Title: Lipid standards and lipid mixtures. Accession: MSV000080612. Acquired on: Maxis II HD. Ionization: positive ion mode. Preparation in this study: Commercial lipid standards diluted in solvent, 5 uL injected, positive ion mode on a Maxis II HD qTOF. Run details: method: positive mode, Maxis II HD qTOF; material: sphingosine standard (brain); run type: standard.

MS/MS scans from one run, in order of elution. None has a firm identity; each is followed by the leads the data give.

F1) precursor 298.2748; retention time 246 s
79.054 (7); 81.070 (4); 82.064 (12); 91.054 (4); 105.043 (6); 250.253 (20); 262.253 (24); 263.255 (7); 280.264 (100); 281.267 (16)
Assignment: Tentatively the lipid SPB 18:2;O2 (C18H35NO2, [M+H]+).
Peaks: 79.054 = C6H7+ | 81.070 = C6H9+ | 82.064 = C5H8N+ | 91.054 = C7H7+ | 250.253 = C17H32N+ loss of CH4O2 | 262.253 = C18H32N+ loss of 2 H2O | 280.264 = C18H34NO+ loss of H2O

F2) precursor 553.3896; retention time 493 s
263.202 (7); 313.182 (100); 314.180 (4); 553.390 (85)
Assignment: Best ion formula, uncertain: C30H58NaO5S+.
Structure candidates for C30H58O5S [M+Na]+, most likely first: Didodecyl 3,3'-sulphinylbispropionate, CCCCCCCCCCCCOC(=O)CC[S+]([O-])CCC(=O)OCCCCCCCCCCCC (37%) | other (63%)
Peaks: 263.202 = C17H27O2+ | 553.390 = C30H58NaO5S+ (precursor)

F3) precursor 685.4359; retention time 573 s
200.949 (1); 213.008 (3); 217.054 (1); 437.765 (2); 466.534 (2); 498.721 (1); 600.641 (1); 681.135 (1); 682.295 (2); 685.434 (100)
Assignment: Best ion formula, uncertain: C42H63NaO4P+. This ion alone may not settle the call.

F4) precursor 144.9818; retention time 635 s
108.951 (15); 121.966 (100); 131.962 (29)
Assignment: Likely inorganic or metal-containing ion. This scan alone may not settle the call.
